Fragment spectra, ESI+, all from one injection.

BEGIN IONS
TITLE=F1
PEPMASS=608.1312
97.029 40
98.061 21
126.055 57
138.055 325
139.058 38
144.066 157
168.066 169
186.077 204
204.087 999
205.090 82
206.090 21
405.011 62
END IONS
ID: Best ion formula, uncertain: C18H32N3O16P2+. Estimated probability 0.69. Retention 0.9 min.
Peak formulas, by exact mass: 204.087: C8H14NO5+; 186.077: C8H12NO4+; 168.066: C8H10NO3+; 144.066: C6H10NO3+; 138.055: C7H8NO2+; 126.055: C6H8NO2+; 97.029: C5H5O2+

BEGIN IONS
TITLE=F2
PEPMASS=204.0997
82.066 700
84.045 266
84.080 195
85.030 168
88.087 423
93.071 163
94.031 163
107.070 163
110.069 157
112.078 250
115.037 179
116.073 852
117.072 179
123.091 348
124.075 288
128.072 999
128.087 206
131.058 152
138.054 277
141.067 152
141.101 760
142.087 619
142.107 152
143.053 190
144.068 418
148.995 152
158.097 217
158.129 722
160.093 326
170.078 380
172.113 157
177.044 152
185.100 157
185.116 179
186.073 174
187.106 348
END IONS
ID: Low-mass fragments fit 93.071 C7H9+, 88.087 C3H10N3+, 85.030 C4H5O2+, 84.080 C5H10N+, 82.066 C5H8N+. Often a marker: 84.080 (lysine or pipecolate immonium); isomers are possible. No formula scored well. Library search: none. Retention 0.9 min.

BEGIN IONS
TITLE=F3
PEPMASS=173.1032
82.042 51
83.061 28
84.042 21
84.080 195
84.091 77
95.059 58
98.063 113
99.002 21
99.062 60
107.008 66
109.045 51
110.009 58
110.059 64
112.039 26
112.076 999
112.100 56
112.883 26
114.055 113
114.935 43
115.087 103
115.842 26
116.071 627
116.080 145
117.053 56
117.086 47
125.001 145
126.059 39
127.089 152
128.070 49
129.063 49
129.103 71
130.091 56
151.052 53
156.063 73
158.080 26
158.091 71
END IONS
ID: Low-mass fragments fit 117.053 C5H9O3+, 116.080 C4H10N3O+, 116.071 C5H10NO2+, 115.087 C5H11N2O+, 84.080 C5H10N+. Often a marker: 84.080 (lysine or pipecolate immonium); isomers are possible. No formula scored well. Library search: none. Retention 0.9 min.

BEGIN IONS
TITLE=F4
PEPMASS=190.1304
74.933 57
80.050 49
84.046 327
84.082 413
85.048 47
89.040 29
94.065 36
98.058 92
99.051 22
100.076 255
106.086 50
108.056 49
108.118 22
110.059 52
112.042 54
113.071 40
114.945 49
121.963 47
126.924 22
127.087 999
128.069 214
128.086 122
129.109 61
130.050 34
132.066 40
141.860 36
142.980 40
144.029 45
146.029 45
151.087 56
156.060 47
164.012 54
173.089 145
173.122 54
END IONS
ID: Low-mass fragments fit 84.082 C5H10N+. Often a marker: 84.082 (lysine or pipecolate immonium); isomers are possible. No formula scored well. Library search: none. Retention 0.9 min.

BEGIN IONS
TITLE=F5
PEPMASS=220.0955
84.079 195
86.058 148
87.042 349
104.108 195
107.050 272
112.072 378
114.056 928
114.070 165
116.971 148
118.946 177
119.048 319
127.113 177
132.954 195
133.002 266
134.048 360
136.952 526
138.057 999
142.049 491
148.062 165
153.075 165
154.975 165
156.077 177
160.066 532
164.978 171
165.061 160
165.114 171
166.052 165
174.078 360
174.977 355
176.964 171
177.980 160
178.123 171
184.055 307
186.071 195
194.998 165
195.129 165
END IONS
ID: Mass differences fit CH2O2 + H2O to 156.077. Low-mass fragments fit 127.113 C8H15O+, 114.056 C5H8NO2+. No formula scored well. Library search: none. Retention 0.9 min.

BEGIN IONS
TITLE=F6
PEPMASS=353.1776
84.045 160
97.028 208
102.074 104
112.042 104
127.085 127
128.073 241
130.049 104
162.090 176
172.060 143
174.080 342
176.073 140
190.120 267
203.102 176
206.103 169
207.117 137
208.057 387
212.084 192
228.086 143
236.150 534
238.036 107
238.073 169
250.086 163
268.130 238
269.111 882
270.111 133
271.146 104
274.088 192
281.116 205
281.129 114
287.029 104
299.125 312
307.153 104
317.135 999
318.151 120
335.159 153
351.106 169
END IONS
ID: Mass differences fit C6H10O4 to 207.117. Low-mass fragments fit 84.045 C4H6NO+. Often a marker: 84.045 (glutamate or glutamine fragment); isomers are possible. No formula scored well. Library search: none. Retention 1.0 min.

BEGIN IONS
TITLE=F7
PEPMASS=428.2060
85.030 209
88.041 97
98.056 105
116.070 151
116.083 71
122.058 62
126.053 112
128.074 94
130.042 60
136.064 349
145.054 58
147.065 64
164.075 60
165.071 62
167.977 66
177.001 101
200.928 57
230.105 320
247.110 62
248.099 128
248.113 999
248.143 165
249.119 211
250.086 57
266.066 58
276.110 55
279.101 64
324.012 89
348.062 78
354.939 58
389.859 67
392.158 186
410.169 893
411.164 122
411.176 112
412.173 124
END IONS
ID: Mass differences fit NH3 to 411.176. Low-mass fragments fit 116.070 C5H10NO2+, 88.041 C3H6NO2+, 85.030 C4H5O2+. Formula candidates: C19H30N3O8+ 0.47. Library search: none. Retention 1.0 min.

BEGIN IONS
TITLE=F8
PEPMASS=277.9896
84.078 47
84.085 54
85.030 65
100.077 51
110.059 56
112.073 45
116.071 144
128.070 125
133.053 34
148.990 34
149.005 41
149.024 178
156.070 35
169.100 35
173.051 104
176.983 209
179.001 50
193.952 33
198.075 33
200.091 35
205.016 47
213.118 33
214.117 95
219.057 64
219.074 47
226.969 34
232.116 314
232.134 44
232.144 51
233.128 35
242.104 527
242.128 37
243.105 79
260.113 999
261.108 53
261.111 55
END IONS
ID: No formula scored well. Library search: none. Retention 1.0 min.

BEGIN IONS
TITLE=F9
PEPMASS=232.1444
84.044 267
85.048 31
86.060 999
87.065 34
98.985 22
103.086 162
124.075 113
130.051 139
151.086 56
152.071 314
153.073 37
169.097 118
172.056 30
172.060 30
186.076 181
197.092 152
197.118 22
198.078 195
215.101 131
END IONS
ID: Low-mass fragments fit 86.060 C4H8NO+. No formula scored well. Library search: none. Retention 1.0 min.

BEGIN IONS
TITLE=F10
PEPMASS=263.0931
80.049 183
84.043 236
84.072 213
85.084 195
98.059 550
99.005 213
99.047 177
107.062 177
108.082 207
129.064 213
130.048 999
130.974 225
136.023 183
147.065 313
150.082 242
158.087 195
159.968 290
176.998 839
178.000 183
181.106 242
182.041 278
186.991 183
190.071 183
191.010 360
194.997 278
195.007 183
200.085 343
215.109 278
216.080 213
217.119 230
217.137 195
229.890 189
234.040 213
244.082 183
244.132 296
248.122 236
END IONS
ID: Low-mass fragments fit 108.082 C7H10N+. No formula scored well. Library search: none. Retention 1.0 min.

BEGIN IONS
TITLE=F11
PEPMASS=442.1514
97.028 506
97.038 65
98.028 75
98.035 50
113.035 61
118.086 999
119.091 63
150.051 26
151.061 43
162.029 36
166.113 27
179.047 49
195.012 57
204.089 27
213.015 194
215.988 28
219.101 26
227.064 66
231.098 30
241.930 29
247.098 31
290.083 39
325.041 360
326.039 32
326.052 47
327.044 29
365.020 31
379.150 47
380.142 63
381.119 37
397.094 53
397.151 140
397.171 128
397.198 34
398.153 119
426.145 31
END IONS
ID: Low-mass fragments fit 118.086 C5H12NO2+. No formula scored well. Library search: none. Retention 1.1 min.

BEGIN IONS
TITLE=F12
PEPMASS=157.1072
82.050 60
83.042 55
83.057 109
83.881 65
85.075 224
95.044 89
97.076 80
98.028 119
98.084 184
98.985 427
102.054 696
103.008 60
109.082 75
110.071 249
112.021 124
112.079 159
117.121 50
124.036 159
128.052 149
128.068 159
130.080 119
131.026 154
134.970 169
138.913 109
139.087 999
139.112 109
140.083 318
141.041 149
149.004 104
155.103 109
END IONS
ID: Low-mass fragments fit 102.054 C4H8NO2+, 85.075 C4H9N2+. No formula scored well. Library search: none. Retention 1.2 min.

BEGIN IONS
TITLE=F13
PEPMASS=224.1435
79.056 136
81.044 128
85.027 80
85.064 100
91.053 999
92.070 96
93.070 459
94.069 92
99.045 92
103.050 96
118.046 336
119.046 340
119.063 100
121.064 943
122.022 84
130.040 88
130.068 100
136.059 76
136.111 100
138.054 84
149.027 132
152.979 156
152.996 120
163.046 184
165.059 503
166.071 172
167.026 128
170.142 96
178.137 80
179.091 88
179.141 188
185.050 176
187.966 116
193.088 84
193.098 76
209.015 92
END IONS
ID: Low-mass fragments fit 92.070 C3H10NO2+. Formula candidates: C8H22N3O2S+ 0.35. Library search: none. Retention 1.2 min.

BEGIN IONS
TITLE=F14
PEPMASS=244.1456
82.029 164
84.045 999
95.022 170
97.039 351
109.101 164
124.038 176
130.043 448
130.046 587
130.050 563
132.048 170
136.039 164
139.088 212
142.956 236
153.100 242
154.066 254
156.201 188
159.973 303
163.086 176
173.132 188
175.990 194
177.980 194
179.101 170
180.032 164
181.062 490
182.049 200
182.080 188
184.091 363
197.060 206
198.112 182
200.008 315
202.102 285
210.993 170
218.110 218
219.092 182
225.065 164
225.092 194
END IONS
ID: Low-mass fragments fit 84.045 C4H6NO+. Often a marker: 84.045 (glutamate or glutamine fragment); isomers are possible. No formula scored well. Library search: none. Retention 1.2 min.

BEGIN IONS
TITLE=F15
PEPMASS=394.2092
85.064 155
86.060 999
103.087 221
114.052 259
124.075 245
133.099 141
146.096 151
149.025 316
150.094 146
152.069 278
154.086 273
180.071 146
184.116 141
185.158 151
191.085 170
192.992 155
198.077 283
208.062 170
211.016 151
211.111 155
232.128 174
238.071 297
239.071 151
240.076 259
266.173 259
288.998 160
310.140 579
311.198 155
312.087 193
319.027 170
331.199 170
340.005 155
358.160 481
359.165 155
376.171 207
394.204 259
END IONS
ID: Low-mass fragments fit 103.087 C4H11N2O+, 86.060 C4H8NO+. No formula scored well. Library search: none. Retention 1.3 min.

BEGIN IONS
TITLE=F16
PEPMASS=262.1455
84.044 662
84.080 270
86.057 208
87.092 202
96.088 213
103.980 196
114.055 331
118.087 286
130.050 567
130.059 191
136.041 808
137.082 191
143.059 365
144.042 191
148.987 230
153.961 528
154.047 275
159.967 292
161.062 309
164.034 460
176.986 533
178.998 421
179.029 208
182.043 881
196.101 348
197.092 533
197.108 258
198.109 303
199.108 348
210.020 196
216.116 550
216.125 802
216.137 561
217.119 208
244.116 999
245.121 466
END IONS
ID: Mass differences fit CH2O2 to 216.137. Low-mass fragments fit 118.087 C5H12NO2+, 87.092 C4H11N2+, 84.080 C5H10N+. Often a marker: 84.080 (lysine or pipecolate immonium); isomers are possible. No formula scored well. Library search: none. Retention 1.3 min.
